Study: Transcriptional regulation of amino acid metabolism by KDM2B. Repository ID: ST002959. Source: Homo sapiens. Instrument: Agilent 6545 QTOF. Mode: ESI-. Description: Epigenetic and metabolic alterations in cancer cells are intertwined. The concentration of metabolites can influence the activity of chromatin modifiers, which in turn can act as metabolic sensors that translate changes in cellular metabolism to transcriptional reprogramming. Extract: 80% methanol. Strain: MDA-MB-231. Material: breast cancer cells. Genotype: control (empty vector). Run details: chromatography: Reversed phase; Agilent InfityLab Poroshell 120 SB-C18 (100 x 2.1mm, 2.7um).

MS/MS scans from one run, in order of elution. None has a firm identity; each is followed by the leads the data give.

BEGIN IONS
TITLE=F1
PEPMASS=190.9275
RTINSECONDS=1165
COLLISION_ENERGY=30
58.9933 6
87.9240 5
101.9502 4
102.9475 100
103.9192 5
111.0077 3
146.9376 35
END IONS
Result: Likely inorganic or metal-containing ion.

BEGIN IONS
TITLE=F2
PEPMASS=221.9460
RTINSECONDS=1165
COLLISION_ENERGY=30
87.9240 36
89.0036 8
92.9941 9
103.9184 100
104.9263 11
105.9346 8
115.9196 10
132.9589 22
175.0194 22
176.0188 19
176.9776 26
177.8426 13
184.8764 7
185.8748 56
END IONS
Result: Likely inorganic or metal-containing ion. This scan alone may not settle the call.

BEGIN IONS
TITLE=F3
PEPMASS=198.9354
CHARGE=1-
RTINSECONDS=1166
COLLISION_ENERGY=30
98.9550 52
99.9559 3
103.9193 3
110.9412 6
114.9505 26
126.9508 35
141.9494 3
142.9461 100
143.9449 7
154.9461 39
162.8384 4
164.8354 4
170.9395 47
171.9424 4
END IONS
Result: Likely inorganic or metal-containing ion.

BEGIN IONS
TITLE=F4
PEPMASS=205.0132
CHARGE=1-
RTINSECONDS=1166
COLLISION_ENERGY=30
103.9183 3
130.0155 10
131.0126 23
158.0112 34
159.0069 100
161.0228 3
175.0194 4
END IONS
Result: Precursor loses CH2O2 to 159.0069, C2H2O3 to 131.0126. Tentative formulas, best first: C5H6ClN4O3- 0.78.

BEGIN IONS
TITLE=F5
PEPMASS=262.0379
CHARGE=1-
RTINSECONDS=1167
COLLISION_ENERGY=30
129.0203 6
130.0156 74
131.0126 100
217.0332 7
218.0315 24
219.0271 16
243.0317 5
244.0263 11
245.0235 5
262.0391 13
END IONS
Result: Likely metal adduct ion.

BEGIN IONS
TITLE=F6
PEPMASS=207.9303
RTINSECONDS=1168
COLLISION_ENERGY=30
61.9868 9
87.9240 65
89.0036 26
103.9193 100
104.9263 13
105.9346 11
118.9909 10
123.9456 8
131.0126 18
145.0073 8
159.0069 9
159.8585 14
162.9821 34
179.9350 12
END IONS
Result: Likely inorganic or metal-containing ion.

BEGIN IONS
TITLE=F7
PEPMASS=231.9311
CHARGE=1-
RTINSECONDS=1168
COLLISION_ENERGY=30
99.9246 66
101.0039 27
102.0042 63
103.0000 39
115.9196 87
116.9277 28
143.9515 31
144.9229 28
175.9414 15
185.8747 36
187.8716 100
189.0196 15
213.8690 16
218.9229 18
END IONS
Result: Likely inorganic or metal-containing ion.

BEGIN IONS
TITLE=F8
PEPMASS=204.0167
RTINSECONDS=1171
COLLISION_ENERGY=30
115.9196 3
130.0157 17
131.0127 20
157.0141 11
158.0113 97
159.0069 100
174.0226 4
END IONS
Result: Precursor loses CH2O2 to 158.0113, C2H2O3 to 130.0157.

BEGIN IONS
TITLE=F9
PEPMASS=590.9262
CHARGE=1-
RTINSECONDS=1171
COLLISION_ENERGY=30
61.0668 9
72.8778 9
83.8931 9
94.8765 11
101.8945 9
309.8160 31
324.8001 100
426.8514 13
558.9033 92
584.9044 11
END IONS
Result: Likely inorganic or metal-containing ion.

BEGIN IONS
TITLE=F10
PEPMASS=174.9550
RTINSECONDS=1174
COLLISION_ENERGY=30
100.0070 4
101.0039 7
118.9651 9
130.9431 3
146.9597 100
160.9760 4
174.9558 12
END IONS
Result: Probably not a sample metabolite as such: calcium adduct ion, CaC3H3O6-. This scan alone may not settle the call.

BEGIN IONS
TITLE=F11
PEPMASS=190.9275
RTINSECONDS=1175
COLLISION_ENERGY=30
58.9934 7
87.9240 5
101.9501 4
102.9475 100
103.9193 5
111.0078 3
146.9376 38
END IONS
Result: Likely inorganic or metal-containing ion.

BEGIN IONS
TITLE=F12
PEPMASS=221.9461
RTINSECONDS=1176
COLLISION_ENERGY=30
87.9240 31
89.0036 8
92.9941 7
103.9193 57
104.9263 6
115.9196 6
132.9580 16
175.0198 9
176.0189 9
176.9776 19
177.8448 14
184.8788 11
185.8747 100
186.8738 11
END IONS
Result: Likely inorganic or metal-containing ion.

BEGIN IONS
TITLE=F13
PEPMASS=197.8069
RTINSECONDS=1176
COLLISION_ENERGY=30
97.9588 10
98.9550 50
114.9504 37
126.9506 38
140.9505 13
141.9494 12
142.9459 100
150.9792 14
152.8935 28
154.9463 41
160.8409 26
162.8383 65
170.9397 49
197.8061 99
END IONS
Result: Likely inorganic or metal-containing ion.

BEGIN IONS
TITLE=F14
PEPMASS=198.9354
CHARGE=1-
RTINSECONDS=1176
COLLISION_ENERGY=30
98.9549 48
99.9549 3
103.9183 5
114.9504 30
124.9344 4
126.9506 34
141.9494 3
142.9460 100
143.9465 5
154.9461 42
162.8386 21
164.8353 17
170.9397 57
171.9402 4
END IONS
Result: Likely inorganic or metal-containing ion.

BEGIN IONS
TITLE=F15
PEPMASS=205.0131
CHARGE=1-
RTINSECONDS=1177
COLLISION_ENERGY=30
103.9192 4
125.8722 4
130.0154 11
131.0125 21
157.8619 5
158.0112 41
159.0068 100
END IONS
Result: Precursor loses CH2O2 to 159.0068, C2H2O3 to 131.0125. Tentative formulas, best first: C5H6ClN4O3- 0.74.

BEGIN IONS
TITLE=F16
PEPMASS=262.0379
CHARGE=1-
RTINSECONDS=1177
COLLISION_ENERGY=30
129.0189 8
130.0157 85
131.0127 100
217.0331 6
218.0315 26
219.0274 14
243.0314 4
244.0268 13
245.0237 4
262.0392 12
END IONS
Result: Likely metal adduct ion.

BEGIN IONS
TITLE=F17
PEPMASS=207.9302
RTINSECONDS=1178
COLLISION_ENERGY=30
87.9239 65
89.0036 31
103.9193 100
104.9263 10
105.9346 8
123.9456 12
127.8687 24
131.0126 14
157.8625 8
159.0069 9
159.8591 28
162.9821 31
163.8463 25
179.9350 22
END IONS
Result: Likely inorganic or metal-containing ion.

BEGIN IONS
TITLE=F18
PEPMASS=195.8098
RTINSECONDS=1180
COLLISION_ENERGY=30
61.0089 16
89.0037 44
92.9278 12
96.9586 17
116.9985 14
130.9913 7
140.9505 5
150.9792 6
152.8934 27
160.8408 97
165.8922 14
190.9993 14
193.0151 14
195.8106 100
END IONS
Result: Likely inorganic or metal-containing ion. This scan alone may not settle the call. The spectrum may be mixed.

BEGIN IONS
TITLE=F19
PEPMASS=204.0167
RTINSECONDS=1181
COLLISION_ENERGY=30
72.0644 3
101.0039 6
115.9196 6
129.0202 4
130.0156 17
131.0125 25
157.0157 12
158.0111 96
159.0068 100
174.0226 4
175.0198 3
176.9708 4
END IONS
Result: Precursor loses CH2O2 to 158.0111, C2H2O3 to 130.0156.

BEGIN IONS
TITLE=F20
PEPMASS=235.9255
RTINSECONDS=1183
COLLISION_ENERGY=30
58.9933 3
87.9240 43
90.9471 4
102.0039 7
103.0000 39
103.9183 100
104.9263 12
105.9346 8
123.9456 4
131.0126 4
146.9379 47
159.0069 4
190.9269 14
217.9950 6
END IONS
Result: Likely inorganic or metal-containing ion.

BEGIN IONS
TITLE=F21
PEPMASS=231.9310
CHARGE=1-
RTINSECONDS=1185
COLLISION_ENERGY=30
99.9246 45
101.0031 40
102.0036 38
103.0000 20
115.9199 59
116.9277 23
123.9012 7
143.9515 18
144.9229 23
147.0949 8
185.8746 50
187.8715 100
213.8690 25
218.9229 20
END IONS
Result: Likely inorganic or metal-containing ion.

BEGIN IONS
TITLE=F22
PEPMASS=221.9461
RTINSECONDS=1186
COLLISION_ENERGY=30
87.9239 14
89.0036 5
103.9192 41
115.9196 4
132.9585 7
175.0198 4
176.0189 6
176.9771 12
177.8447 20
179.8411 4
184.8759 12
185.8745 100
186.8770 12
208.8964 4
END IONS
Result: Likely inorganic or metal-containing ion.

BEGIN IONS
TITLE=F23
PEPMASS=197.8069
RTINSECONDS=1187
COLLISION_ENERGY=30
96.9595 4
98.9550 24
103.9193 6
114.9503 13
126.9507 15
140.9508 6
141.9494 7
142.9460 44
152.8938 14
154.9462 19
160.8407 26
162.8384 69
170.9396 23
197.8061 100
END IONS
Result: Likely inorganic or metal-containing ion.

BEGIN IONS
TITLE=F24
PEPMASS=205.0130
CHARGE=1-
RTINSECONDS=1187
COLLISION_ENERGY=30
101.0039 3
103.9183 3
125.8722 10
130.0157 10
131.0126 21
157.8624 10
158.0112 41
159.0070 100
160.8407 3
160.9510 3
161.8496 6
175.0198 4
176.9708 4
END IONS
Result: Precursor loses CH2O2 to 159.0070, C2H2O3 to 131.0126. Tentative formulas, best first: C5H6ClN4O3- 0.62. Under C5H6ClN4O3-: assigned ions: 159.0070 C4H4ClN4O-, 130.0157 C4H5ClN3-.

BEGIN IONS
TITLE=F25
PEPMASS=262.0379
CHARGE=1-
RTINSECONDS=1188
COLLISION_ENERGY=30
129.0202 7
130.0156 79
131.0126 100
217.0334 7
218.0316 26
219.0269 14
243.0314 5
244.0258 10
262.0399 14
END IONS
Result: Likely metal adduct ion.

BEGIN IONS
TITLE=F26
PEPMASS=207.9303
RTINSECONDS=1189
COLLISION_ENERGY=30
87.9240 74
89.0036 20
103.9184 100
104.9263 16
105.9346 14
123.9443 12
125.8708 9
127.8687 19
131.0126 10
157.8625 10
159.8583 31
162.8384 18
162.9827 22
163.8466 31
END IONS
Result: Likely inorganic or metal-containing ion.

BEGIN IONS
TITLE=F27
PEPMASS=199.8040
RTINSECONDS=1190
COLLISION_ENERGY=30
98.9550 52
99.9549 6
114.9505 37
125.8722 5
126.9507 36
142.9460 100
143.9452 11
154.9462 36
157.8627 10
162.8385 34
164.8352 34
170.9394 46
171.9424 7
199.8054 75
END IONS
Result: Likely inorganic or metal-containing ion.

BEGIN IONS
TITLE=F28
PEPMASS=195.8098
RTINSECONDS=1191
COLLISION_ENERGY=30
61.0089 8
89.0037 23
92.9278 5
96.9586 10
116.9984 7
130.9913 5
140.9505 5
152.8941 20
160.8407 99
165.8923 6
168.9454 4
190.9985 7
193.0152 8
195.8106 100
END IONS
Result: Likely inorganic or metal-containing ion. The spectrum may be mixed.

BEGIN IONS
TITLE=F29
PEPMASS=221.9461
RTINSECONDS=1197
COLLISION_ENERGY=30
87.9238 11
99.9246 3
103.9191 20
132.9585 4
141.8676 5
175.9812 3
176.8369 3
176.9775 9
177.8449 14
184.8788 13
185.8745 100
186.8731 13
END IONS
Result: Likely inorganic or metal-containing ion.
